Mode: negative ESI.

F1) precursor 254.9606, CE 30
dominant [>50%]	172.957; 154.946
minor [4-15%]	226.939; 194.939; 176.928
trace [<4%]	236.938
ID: Likely inorganic or metal-containing ion. The spectrum may be mixed. Observed at 21.1 min.

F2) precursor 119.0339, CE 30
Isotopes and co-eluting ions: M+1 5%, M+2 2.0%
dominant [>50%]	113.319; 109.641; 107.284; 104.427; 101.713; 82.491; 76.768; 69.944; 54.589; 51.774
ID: Tentative composition C4H7O4-. This ion alone may not settle the call. Some main peaks are unassigned, so the spectrum may be mixed. Observed at 21.2 min.

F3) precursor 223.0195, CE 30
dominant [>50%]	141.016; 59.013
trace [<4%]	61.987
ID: Likely salt cluster ion: C6H9O6Na2-. Observed at 21.2 min.

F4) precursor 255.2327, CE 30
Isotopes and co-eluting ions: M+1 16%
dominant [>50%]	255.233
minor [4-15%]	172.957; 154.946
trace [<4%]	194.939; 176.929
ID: Tentative composition C16H31O2-. Observed at 21.2 min.

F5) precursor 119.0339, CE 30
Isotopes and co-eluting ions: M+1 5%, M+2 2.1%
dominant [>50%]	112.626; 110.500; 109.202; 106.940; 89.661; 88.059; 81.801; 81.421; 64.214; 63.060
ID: Tentative composition C4H7O4-. This ion alone may not settle the call. Some main peaks are unassigned, so the spectrum may be mixed. Observed at 21.3 min.

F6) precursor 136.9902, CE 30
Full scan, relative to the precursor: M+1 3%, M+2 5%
dominant [>50%]	94.980 [CH3O3S- (C2H2O lost)]
major [15-50%]	76.969 [CHO2S- (C2H4O2 lost)]
minor [4-15%]	131.991; 121.115; 109.961; 85.904; 75.978; 65.889; 53.896
ID: Tentative composition C3H5O4S-. This scan alone may not settle the call. Observed at 21.3 min.

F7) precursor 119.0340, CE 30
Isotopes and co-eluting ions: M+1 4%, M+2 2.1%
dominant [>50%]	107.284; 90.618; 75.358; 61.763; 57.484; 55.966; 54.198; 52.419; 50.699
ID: Tentative composition C4H7O4-. This ion alone may not settle the call. Some main peaks are unassigned, so the spectrum may be mixed. Observed at 21.3 min.

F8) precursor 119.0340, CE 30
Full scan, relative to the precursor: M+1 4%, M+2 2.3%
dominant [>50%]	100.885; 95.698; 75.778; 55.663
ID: Tentative composition C4H7O4-. This ion alone may not settle the call. Some main peaks are unassigned, so the spectrum may be mixed. Observed at 21.4 min.

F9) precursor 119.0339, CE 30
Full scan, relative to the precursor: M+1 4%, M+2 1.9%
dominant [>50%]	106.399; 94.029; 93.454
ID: Tentative composition C4H7O4-. This ion alone may not settle the call. Some main peaks are unassigned, so the spectrum may be mixed. Observed at 21.4 min.

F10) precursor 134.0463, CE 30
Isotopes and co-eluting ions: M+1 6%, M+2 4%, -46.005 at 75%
dominant [>50%]	134.046 [precursor]
minor [4-15%]	107.035 [C4H3N4- (HCN lost)]
trace [<4%]	112.999; 92.024 [C4H2N3- (CH2N2 lost)]
ID: Tentative composition C5H4N5-. Observed at 21.4 min.

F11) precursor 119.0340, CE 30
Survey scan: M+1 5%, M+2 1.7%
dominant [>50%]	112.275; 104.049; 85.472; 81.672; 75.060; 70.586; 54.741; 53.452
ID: Tentative composition C4H7O4-. This ion alone may not settle the call. Some main peaks are unassigned, so the spectrum may be mixed. Observed at 21.5 min.

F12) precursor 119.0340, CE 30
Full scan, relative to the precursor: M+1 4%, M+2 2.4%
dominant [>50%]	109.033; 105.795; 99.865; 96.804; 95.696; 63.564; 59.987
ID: Tentative composition C4H7O4-. This ion alone may not settle the call. Some main peaks are unassigned, so the spectrum may be mixed. Observed at 21.5 min.

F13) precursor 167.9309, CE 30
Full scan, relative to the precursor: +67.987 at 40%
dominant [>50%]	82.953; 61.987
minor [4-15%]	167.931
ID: Likely inorganic or metal-containing ion. Observed at 21.6 min.

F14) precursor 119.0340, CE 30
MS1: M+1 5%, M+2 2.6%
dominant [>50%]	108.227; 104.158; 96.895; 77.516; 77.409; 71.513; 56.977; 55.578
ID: Tentative composition C4H7O4-. This ion alone may not settle the call. Some main peaks are unassigned, so the spectrum may be mixed. Observed at 21.6 min.

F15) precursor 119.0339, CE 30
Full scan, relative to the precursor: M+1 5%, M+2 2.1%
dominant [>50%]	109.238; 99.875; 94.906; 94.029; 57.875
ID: Tentative composition C4H7O4-. This ion alone may not settle the call. Some main peaks are unassigned, so the spectrum may be mixed. Observed at 21.7 min.

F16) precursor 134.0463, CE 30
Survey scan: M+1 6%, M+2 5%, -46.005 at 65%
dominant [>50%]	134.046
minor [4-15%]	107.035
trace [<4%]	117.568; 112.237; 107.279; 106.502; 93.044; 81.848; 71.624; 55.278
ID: Composition C5H4N5-; not identified further. This scan alone may not settle the call. Observed at 21.7 min.

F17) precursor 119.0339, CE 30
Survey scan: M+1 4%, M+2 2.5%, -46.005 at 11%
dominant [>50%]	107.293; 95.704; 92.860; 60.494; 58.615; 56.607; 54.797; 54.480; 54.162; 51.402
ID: Tentative composition C4H7O4-. This ion alone may not settle the call. Some main peaks are unassigned, so the spectrum may be mixed. Observed at 21.8 min.

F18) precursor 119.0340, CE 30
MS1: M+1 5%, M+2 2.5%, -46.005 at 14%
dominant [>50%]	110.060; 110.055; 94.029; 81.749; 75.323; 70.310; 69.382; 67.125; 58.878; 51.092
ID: Tentative composition C4H7O4-. This ion alone may not settle the call. Some main peaks are unassigned, so the spectrum may be mixed. Observed at 21.8 min.

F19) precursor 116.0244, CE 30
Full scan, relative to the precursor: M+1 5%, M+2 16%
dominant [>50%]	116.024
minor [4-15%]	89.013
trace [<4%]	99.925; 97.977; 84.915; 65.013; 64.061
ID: C6H2N3-; most likely C6H3N3 as [M-H]-. No structure assigned. Observed at 21.9 min.

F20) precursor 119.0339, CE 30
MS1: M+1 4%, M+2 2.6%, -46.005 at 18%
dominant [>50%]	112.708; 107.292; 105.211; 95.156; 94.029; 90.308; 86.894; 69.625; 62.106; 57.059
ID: Tentative composition C4H7O4-. This ion alone may not settle the call. Some main peaks are unassigned, so the spectrum may be mixed. Observed at 21.9 min.

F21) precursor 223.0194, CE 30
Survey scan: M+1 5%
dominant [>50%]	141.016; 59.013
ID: Likely salt cluster ion: C6H9O6Na2-. This scan alone may not settle the call. Observed at 21.9 min.

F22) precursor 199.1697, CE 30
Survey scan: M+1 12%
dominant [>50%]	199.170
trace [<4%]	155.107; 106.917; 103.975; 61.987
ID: Composition C12H23O2-; not identified further. This scan alone may not settle the call. Observed at 22.0 min.

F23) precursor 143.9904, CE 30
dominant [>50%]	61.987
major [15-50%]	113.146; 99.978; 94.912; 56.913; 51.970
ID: Likely inorganic or metal-containing ion. Observed at 22.0 min.

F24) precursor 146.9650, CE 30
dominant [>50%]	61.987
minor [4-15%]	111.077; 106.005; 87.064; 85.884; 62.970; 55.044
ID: Likely inorganic or metal-containing ion. Observed at 22.0 min.

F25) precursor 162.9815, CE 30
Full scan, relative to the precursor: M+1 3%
dominant [>50%]	118.992 [C2F5- (CO2 lost)]
major [15-50%]	61.987
minor [4-15%]	162.981 [precursor]
ID: Tentative composition C3F5O2-. Observed at 22.0 min.

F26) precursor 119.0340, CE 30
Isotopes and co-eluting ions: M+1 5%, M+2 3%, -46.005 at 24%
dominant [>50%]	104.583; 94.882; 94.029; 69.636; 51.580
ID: Tentative composition C4H7O4-. This ion alone may not settle the call. Some main peaks are unassigned, so the spectrum may be mixed. Observed at 22.0 min.

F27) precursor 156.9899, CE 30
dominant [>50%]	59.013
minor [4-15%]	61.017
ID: Mass differences fit H3PO4 to 59.013. Formula: undetermined. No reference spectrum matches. The spectrum may be mixed. Observed at 22.0 min.

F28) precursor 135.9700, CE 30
dominant [>50%]	135.970 [precursor]
minor [4-15%]	80.964 [HO3S- (C2HNO lost)]
trace [<4%]	133.105; 121.112; 111.979; 105.959 [CNO3S- (CH2O lost)]; 94.979; 73.952; 67.881
ID: C2H2NO4S-; most likely C2H3NO4S as [M-H]-. No structure assigned. This scan alone may not settle the call. Observed at 22.1 min.

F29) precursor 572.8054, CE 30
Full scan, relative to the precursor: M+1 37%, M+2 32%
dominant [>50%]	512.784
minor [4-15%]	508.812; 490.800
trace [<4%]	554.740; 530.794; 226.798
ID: Likely inorganic or metal-containing ion. Observed at 22.1 min.

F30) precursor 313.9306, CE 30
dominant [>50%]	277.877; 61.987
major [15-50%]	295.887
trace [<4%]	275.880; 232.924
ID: Likely inorganic or metal-containing ion. Observed at 22.1 min.

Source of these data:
Source: Mus musculus
Instrument: Thermo Q Exactive HF-X Orbitrap
Study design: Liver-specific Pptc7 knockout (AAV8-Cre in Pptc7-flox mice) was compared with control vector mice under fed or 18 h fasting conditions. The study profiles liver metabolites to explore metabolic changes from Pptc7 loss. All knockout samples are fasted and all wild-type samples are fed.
Preparation in this study: Liver cryo-homogenized, 30 mg extracted with acetonitrile/methanol/water (4/4/2), dried; HILIC (ZIC-HILIC) LC-MS on Q Exactive HF-X, positive and negative modes.
Sample: material: Liver; genotype: wild type; extract: acetonitrile/methanol/water 4/4/2; method: HILIC negative mode; treatment: fed (control)
Study: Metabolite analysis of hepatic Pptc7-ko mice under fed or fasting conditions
